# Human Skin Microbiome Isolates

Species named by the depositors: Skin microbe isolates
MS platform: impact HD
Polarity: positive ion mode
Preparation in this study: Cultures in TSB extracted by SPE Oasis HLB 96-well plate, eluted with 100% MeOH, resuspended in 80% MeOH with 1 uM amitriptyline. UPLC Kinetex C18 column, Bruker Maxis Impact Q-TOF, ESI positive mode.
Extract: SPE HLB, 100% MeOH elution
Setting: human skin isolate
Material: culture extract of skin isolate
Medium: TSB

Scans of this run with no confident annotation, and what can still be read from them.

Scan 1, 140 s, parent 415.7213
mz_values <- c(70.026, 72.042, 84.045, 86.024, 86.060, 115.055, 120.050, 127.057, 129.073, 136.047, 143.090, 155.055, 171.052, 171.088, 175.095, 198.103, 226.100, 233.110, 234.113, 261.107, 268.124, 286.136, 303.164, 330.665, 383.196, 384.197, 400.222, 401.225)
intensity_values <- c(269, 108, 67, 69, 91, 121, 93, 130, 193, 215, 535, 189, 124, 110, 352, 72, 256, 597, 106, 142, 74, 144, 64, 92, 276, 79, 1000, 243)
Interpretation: Low-mass fragments fit 171.088 C6H11N4O2+, 86.060 C4H8NO+, 86.024 C3H4NO2+, 84.045 C4H6NO+.

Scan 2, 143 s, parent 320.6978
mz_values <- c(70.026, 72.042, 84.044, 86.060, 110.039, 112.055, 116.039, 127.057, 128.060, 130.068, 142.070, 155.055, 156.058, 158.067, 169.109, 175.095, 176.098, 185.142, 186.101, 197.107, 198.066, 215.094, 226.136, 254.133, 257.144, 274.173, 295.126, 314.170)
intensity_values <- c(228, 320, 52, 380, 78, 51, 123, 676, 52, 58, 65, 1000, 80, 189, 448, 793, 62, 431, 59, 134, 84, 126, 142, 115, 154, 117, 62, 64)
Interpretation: Low-mass fragments fit 86.060 C4H8NO+, 84.044 C4H6NO+.

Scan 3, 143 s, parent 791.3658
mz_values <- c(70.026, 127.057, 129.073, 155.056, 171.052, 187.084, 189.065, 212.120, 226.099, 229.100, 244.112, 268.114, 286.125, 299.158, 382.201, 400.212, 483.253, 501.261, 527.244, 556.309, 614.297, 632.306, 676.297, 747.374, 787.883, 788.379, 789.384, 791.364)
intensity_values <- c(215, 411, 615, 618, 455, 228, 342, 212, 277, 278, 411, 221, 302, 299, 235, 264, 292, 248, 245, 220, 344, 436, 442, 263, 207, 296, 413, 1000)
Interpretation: Precursor loses CO2 to 747.374.

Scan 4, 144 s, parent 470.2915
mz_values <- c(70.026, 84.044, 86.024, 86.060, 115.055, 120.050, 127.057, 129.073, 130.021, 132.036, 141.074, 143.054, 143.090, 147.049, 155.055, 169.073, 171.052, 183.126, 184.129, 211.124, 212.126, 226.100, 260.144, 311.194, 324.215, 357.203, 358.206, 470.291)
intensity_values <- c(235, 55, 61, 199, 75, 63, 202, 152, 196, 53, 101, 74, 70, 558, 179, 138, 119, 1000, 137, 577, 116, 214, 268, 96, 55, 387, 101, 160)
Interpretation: Low-mass fragments fit 115.055 C9H7+, 86.060 C4H8NO+, 86.024 C3H4NO2+, 84.044 C4H6NO+.

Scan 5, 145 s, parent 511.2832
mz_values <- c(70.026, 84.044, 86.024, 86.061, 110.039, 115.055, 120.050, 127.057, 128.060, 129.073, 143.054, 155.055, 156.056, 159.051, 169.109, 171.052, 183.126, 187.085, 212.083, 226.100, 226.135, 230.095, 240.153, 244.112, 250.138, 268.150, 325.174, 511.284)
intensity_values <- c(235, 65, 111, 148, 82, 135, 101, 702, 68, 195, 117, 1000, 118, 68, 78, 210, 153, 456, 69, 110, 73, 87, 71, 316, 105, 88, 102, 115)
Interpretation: Low-mass fragments fit 86.061 C4H8NO+, 86.024 C3H4NO2+, 84.044 C4H6NO+.

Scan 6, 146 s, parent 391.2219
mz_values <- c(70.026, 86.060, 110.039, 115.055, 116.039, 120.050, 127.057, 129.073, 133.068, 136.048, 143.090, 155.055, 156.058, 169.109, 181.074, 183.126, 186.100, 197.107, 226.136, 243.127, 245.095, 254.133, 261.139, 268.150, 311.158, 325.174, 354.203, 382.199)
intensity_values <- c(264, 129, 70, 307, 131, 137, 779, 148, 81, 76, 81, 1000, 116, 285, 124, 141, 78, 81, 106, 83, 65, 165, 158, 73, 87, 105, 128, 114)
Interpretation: Low-mass fragments fit 169.109 C7H13N4O+, 86.060 C4H8NO+.

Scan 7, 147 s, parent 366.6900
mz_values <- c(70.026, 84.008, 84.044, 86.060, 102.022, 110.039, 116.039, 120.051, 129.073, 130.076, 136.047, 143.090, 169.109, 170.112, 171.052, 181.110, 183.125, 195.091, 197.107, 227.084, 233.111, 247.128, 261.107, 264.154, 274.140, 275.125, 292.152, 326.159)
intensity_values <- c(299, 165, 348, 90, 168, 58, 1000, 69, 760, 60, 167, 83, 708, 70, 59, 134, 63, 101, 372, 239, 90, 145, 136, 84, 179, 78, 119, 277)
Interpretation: Low-mass fragments fit 86.060 C4H8NO+, 84.044 C4H6NO+, 84.008 C3H2NO2+. Possible markers: 84.044 (glutamate or glutamine fragment).

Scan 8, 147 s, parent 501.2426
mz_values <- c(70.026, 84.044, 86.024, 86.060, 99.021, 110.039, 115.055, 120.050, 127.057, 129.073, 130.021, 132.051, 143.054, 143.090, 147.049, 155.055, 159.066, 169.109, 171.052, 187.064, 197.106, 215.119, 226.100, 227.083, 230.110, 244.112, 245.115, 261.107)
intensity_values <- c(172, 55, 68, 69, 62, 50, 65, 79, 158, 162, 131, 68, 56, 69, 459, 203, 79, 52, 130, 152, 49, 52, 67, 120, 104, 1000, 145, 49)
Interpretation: Low-mass fragments fit 169.109 C7H13N4O+, 86.060 C4H8NO+, 86.024 C3H4NO2+, 84.044 C4H6NO+.

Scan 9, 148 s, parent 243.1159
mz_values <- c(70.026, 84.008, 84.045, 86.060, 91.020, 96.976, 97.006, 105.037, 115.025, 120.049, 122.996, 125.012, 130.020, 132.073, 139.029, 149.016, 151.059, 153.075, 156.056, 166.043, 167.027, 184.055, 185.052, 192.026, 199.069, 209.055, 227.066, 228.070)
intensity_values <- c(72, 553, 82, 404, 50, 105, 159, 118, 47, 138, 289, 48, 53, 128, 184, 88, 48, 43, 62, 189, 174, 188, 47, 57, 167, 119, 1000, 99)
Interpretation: Low-mass fragments fit 86.060 C4H8NO+, 84.045 C4H6NO+, 84.008 C3H2NO2+.

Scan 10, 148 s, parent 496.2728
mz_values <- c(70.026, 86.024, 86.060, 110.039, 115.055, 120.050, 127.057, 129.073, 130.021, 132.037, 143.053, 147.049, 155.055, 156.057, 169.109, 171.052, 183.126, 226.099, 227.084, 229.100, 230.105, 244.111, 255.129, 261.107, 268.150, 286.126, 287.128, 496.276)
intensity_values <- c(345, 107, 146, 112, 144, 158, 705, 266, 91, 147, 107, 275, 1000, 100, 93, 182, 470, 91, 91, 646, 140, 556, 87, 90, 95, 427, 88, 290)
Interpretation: Low-mass fragments fit 86.060 C4H8NO+, 86.024 C3H4NO2+.

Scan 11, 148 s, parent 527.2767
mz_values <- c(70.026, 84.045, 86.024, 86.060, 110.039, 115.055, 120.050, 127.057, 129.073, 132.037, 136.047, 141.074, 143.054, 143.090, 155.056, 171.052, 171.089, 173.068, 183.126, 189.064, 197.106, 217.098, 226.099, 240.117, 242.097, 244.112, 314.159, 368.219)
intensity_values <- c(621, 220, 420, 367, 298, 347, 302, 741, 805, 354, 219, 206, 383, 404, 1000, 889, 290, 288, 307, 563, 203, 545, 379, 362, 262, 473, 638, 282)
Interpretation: Low-mass fragments fit 86.060 C4H8NO+, 86.024 C3H4NO2+, 84.045 C4H6NO+. Possible markers: 84.045 (glutamate or glutamine fragment).

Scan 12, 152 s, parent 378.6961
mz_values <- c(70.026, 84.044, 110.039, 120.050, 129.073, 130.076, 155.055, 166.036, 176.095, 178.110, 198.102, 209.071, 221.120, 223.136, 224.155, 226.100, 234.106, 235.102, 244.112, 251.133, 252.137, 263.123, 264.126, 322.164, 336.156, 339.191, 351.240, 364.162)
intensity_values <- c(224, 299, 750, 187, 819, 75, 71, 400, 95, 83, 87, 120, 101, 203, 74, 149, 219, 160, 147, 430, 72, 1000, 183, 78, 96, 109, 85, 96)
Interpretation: Low-mass fragments fit 84.044 C4H6NO+. Possible markers: 84.044 (glutamate or glutamine fragment).

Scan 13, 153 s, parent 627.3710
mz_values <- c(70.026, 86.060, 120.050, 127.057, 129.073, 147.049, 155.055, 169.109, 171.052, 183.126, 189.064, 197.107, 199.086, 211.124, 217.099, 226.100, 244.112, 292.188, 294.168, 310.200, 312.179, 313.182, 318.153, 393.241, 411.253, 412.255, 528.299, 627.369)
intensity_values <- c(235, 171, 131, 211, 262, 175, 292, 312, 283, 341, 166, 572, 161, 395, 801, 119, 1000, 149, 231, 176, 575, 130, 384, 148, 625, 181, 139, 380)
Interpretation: Low-mass fragments fit 86.060 C4H8NO+.

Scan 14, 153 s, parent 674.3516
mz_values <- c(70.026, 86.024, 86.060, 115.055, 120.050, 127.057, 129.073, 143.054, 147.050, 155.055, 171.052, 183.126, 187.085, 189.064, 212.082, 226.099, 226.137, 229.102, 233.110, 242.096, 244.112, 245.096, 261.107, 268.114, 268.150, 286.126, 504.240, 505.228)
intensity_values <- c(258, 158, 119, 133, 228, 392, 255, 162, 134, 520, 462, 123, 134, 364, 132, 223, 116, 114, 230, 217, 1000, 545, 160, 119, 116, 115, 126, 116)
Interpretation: Low-mass fragments fit 86.060 C4H8NO+, 86.024 C3H4NO2+.

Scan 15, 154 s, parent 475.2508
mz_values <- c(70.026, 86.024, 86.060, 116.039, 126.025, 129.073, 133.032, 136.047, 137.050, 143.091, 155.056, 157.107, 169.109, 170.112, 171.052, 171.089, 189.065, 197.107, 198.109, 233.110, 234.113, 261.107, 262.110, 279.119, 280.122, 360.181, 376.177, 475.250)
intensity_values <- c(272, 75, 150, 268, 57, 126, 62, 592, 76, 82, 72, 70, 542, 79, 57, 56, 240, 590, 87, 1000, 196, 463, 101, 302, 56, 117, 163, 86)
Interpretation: Low-mass fragments fit 86.060 C4H8NO+, 86.024 C3H4NO2+.

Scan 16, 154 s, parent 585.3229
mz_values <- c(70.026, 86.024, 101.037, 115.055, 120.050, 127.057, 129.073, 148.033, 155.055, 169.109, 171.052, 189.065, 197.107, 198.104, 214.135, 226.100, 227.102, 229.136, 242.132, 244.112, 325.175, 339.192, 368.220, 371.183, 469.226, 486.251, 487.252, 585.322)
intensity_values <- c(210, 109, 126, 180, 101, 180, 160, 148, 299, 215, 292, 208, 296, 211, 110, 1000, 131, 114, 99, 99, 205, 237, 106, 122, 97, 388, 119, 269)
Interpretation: Low-mass fragments fit 169.109 C7H13N4O+, 86.024 C3H4NO2+.

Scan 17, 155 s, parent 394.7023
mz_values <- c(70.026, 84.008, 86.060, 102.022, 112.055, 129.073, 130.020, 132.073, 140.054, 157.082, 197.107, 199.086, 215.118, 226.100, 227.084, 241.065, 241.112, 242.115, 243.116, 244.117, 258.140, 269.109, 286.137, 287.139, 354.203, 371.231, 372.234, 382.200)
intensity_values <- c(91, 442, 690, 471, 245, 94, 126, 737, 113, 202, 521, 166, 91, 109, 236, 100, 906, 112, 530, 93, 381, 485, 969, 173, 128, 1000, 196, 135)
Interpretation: Low-mass fragments fit 86.060 C4H8NO+, 84.008 C3H2NO2+.

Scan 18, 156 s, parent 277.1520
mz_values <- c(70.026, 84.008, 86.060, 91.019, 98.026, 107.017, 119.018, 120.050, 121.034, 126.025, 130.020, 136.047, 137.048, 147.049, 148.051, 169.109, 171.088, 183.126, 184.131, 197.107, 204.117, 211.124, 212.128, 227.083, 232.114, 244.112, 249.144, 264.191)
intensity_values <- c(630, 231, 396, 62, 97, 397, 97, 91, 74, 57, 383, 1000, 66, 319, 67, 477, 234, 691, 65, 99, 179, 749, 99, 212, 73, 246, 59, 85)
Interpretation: Low-mass fragments fit 86.060 C4H8NO+, 84.008 C3H2NO2+.

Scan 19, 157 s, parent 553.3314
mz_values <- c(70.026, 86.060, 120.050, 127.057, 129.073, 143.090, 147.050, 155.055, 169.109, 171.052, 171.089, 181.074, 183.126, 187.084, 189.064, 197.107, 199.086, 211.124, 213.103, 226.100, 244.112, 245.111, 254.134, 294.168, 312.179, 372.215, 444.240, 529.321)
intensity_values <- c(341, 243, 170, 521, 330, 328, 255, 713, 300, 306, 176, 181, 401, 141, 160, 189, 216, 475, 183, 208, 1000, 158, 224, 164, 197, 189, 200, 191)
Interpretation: Low-mass fragments fit 86.060 C4H8NO+.
